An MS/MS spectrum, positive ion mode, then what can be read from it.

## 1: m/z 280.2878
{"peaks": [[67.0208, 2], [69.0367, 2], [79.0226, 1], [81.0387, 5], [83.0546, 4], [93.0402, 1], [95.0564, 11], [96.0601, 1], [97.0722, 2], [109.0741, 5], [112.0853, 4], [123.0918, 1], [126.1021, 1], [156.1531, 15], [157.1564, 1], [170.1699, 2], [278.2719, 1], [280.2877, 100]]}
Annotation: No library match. Formula: undetermined. Eluted at 289 s.

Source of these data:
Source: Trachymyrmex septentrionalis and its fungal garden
Acquired on: impact HD
Study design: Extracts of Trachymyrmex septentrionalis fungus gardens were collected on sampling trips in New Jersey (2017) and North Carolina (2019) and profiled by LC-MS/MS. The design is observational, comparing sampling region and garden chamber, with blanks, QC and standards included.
Extract: dichloromethane:methanol 2:1
Latitude and longitude as deposited: 39.73 N, 74.69 W
Material: fungus garden
Study: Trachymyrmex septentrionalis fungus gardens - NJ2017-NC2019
